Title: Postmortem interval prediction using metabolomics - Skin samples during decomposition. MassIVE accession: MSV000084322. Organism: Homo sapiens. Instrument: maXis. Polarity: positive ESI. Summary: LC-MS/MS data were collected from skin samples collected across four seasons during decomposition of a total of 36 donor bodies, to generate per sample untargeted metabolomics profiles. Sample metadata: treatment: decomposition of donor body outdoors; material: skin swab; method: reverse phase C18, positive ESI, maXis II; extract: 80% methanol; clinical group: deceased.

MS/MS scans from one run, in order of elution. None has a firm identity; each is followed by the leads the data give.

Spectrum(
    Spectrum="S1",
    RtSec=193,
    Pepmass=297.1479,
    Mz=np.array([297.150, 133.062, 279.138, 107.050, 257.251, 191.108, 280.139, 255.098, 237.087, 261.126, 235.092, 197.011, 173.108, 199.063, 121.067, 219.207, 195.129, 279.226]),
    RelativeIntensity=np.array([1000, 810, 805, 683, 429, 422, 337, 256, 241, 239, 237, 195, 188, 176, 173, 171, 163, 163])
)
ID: Best ion formula, uncertain: C19H21O3+. Some main peaks are unassigned, so the spectrum may be mixed.

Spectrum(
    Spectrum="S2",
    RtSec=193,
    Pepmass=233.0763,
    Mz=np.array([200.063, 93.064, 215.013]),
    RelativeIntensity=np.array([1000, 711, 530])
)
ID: Ion formula C11H14NaO4+; adduct and structure open. Another ion of the same compound would help confirm this.

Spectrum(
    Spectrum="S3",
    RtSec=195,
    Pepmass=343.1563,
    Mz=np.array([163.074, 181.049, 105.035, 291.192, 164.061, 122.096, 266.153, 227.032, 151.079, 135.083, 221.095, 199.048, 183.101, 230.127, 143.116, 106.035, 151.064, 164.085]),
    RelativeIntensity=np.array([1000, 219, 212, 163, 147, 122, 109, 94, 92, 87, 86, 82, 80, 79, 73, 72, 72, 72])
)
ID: Tentatively Di(propylene glycol) dibenzoate, CC(COCC(C)OC(=O)c1ccccc1)OC(=O)c1ccccc1 or a related isomer (C20H22O5, [M+H]+).
Peak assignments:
- m/z 105.035 C7H5O+
- m/z 163.074 C10H11O2+
- m/z 181.049 C9H9O4+
- m/z 183.101 C10H15O3+
- m/z 221.095 C16H13O+
- m/z 227.032 C13H7O4+
Candidates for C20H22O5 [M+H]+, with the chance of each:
- Di(propylene glycol) dibenzoate, CC(COCC(C)OC(=O)c1ccccc1)OC(=O)c1ccccc1, p=43%
- other, p=57%

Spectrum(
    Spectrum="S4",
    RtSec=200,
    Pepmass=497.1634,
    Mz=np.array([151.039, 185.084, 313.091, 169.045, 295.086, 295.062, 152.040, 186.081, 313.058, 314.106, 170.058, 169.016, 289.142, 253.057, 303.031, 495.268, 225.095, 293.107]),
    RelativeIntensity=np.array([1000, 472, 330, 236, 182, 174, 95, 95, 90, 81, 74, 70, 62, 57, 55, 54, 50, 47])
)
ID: Best ion formula, uncertain: C23H29O12+. A better scan would help confirm this.
Peak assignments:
- m/z 151.039 C8H7O3+
- m/z 225.095 C8H17O7+
- m/z 253.057 C8H13O9+
- m/z 289.142 C17H21O4+
- m/z 313.058 C13H13O9+
- m/z 313.091 C14H17O8+
Candidates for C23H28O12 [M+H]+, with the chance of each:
- COc1cc(C(=O)OCC2OC(Oc3cc(OC)c(OC)c(OC)c3)C(O)C(O)C2O)ccc1O, p=11%
- other, p=89%

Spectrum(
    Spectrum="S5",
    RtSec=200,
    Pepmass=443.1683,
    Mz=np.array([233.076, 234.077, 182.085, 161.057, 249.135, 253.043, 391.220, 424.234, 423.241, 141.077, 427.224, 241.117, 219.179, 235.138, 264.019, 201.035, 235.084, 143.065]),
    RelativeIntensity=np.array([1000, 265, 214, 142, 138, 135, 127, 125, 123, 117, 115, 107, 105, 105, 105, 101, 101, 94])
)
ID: Best ion formula, uncertain: C22H28NaO8+. A better scan would help confirm this. Some main peaks are unassigned, so the spectrum may be mixed.

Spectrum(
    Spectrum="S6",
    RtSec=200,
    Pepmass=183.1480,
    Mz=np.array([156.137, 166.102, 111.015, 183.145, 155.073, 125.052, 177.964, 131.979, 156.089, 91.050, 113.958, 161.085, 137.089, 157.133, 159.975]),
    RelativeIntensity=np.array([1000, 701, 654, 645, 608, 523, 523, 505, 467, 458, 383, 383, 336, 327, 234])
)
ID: Ion formula C10H19N2O+; adduct and structure open. A better scan would help confirm this. Some main peaks are unassigned, so the spectrum may be mixed.

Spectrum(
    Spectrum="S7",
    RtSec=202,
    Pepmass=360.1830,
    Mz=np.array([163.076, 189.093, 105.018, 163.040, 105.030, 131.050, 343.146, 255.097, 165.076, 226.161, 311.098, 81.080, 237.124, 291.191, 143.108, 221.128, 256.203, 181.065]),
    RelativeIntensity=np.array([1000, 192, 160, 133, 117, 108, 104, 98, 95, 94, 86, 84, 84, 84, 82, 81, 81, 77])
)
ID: Tentatively Di(propylene glycol) dibenzoate, CC(COCC(C)OC(=O)c1ccccc1)OC(=O)c1ccccc1 or a related isomer (C20H22O5, [M+NH4]+). A better scan would help confirm this.
Peak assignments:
- m/z 105.018 C3H5O4+
- m/z 131.050 C9H7O+
- m/z 143.108 C8H15O2+
- m/z 163.040 C9H7O3+
- m/z 163.076 C10H11O2+
- m/z 165.076 C6H13O5+
- m/z 181.065 C13H9O+
- m/z 189.093 C12H13O2+
- m/z 226.161 C16H20N+
Candidates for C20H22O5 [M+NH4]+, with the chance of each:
- Di(propylene glycol) dibenzoate, CC(COCC(C)OC(=O)c1ccccc1)OC(=O)c1ccccc1, p=23%
- 2-(2-benzoyloxypropoxy)propyl benzoate, CC(COC(=O)c1ccccc1)OCC(C)OC(=O)c1ccccc1, p=8%
- 2-(1-benzoyloxypropan-2-yloxy)propyl benzoate, CC(COC(=O)c1ccccc1)OC(C)COC(=O)c1ccccc1, p=7%
- 3-(3-benzoyloxypropoxy)propyl benzoate, O=C(OCCCOCCCOC(=O)c1ccccc1)c1ccccc1, p=6%
- other, p=56%

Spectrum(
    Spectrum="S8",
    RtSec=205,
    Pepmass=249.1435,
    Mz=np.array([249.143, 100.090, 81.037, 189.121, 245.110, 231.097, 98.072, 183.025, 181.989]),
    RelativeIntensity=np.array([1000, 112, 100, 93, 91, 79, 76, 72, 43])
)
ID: Best ion formula, uncertain: C13H22NaO3+. Another ion of the same compound would help confirm this.

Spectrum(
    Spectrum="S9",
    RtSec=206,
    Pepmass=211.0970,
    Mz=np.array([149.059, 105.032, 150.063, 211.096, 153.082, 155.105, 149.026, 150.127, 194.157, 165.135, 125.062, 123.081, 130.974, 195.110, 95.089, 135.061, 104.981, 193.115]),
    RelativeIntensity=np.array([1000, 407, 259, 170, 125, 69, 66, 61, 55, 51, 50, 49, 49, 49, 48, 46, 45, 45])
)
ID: Likely 2-(2-Hydroxyethoxy)ethyl benzoate, O=C(OCCOCCO)c1ccccc1 (C11H14O4, [M+H]+). Class: Benzene and substituted derivatives. A better scan would help confirm this.
Peak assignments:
- m/z 123.081 C8H11O+ loss of C3H4O3
- m/z 149.059 C9H9O2+ loss of C2H6O2
- m/z 155.105 C9H15O2+ loss of C2O2
- m/z 211.096 C11H15O4+ (precursor)
Candidates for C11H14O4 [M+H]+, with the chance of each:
- 2-(2-Hydroxyethoxy)ethyl benzoate, O=C(OCCOCCO)c1ccccc1, p=71%
- other, p=29%

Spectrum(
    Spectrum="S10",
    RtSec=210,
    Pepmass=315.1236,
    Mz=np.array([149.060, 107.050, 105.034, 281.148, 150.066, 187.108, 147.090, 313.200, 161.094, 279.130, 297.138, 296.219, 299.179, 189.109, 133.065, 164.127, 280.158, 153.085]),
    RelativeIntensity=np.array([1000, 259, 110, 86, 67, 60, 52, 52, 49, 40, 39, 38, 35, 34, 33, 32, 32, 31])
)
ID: Likely Diethylene glycol dibenzoate, O=C(OCCOCCOC(=O)c1ccccc1)c1ccccc1 (C18H18O5, [M+H]+). A better scan would help confirm this.
Peak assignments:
- m/z 105.034 C7H5O+ benzoyl
- m/z 107.050 C7H7O+
- m/z 149.060 C9H9O2+
Candidates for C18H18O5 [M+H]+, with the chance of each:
- Diethylene glycol dibenzoate, O=C(OCCOCCOC(=O)c1ccccc1)c1ccccc1, p=87%
- other, p=13%

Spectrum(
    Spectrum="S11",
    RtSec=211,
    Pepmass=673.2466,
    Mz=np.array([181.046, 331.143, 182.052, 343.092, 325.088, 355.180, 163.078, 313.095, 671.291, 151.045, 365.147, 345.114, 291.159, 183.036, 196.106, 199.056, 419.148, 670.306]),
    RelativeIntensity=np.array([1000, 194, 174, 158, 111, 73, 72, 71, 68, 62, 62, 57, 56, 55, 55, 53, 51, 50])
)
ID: Best ion formula, uncertain: C34H41O14+. A better scan would help confirm this. Some main peaks are unassigned, so the spectrum may be mixed.

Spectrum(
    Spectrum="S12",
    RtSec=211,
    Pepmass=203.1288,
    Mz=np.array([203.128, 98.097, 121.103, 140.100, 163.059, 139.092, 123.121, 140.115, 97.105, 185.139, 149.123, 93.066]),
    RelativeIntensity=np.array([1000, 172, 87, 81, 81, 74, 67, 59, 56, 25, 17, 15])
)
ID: Ion formula C10H19O4+; adduct and structure open. A better scan would help confirm this.

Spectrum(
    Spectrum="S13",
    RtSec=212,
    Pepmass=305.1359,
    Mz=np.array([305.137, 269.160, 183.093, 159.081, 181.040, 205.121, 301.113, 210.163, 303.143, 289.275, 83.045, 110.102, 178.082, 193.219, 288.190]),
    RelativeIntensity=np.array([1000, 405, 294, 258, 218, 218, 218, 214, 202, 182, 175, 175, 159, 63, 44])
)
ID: Best ion formula, uncertain: C15H22NaO5+. Another ion of the same compound would help confirm this.

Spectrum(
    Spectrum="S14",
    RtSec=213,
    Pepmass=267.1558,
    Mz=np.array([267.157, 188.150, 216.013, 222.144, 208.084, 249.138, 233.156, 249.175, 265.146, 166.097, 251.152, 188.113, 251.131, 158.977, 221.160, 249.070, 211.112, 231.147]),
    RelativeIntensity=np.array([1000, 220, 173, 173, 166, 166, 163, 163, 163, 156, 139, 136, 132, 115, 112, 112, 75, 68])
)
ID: Best ion formula, uncertain: C15H23O4+. A better scan would help confirm this.

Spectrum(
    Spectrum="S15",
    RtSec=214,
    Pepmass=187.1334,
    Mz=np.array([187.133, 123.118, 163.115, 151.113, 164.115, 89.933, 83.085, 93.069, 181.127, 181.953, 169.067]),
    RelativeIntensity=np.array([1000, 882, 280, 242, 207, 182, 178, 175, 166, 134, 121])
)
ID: Best ion formula, uncertain: C10H19O3+.
Peak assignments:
- m/z 83.085 C6H11+
- m/z 93.069 C7H9+ loss of C3H10O3
- m/z 123.118 C9H15+ loss of CH2O2 + H2O
- m/z 151.113 C10H15O+ loss of 2 H2O
- m/z 187.133 C10H19O3+ (precursor)
Candidates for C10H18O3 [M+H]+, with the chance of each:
- Cyclobutyrol, CCC(C(=O)O)C1(O)CCCCC1, p=39%
- 4-hydroxy-1,2,2-trimethylcyclohexane-1-carboxylic acid, CC1(C)CC(O)CCC1(C)C(=O)O, p=3%
- other, p=58%

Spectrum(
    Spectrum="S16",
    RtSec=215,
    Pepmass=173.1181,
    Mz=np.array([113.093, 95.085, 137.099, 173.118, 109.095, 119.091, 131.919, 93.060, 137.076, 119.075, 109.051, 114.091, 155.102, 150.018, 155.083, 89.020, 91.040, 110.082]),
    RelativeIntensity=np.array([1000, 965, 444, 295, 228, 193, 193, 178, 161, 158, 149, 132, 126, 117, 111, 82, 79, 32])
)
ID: Ion formula C9H17O3+; adduct and structure open. A better scan would help confirm this. Some main peaks are unassigned, so the spectrum may be mixed.

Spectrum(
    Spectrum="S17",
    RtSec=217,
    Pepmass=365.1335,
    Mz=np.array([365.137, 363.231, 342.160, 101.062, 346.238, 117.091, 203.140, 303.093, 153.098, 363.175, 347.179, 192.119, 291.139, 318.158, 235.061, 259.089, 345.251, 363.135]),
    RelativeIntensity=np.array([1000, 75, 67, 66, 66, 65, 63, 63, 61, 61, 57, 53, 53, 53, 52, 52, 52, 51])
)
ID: Ion formula C20H22NaO5+; adduct and structure open. Another ion of the same compound would help confirm this.

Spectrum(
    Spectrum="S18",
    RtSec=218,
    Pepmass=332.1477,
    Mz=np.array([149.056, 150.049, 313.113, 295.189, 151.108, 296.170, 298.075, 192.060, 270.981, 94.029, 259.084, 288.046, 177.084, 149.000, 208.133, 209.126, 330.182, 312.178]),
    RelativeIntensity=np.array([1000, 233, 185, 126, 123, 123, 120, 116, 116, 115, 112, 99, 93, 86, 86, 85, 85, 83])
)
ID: Best ion formula, uncertain: C18H22NO5+. A better scan would help confirm this. Some main peaks are unassigned, so the spectrum may be mixed.

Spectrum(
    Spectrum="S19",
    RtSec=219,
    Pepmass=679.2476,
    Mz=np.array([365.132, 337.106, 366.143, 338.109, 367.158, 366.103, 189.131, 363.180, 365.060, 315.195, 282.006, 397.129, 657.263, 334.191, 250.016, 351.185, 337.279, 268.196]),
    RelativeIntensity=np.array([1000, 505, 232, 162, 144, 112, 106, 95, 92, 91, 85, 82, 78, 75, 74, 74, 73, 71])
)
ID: Best ion formula, uncertain: C35H35N8O5S+. A better scan would help confirm this.
Peak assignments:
- m/z 189.131 C10H21OS+
Candidates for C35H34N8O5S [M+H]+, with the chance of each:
- [C-]#[N+]C(=Cc1cc2c(s1)-c1ccc(N(C)CCOC(=O)NCc3ccc(COc4nc(N)nc5nc[nH]c45)cc3)cc1C2(C)C)C(=O)OC, p=18%
- COC(=O)C(C#N)=Cc1cc2c(s1)-c1ccc(N(C)CCOC(=O)NCc3ccc(COc4nc(N)nc5nc[nH]c45)cc3)cc1C2(C)C, p=10%
- other, p=72%

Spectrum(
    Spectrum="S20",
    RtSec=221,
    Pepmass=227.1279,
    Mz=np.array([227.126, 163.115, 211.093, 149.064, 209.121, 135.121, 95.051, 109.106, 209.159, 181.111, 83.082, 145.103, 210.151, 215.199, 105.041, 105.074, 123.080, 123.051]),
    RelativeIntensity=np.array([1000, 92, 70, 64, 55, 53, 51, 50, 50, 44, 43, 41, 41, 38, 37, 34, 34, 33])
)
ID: Ion formula C12H19O4+; adduct and structure open. A better scan would help confirm this.

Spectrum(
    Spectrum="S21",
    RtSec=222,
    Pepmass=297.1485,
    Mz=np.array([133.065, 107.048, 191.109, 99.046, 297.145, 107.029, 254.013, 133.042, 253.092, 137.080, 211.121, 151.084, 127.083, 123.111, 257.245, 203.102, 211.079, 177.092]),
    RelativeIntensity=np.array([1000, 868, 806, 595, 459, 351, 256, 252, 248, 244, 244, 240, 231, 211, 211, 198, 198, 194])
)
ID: Best ion formula, uncertain: C19H21O3+. Some main peaks are unassigned, so the spectrum may be mixed.

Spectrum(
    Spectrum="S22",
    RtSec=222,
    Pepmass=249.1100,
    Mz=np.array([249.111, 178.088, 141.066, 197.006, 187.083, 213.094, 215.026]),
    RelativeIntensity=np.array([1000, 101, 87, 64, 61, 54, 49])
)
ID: Best ion formula, uncertain: C12H18NaO4+. Another ion of the same compound would help confirm this.

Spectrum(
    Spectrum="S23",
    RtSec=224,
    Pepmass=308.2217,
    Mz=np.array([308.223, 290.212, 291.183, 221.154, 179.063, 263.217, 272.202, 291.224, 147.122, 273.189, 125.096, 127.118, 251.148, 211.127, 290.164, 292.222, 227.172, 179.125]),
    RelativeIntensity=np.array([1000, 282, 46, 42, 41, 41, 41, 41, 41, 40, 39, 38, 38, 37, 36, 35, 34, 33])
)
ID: Best ion formula, uncertain: C18H30NO3+.

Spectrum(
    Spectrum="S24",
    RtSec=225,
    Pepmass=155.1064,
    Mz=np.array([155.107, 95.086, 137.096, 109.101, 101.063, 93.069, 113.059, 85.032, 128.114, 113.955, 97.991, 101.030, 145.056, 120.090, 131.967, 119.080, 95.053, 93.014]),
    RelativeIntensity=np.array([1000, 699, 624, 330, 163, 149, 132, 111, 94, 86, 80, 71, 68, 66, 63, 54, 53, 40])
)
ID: C9H15O2+; most likely C9H14O2 as [M+H]+. No structure assigned. Class: Lactones. A better scan would help confirm this.
Peak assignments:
- m/z 93.069 C7H9+ loss of C2H6O2
- m/z 95.086 C7H11+ loss of C2H4O2
- m/z 109.101 C8H13+ loss of CH2O2
- m/z 113.059 C6H9O2+ loss of C3H6
- m/z 137.096 C9H13O+ loss of H2O
- m/z 155.107 C9H15O2+ (precursor)
Candidates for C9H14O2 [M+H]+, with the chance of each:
- 5-pent-1-enyloxolan-2-one, CCCC=CC1CCC(=O)O1, p=14%
- 5-(3-methylbut-1-enyl)oxolan-2-one, CC(C)C=CC1CCC(=O)O1, p=3%
- other, p=83%

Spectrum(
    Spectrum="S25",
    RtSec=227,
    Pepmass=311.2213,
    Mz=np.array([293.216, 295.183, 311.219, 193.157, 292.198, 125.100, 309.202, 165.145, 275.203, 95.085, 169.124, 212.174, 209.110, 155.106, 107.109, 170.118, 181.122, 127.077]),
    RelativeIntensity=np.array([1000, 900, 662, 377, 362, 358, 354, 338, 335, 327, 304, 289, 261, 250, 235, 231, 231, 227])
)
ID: Best ion formula, uncertain: C18H31O4+. A better scan would help confirm this. Some main peaks are unassigned, so the spectrum may be mixed.
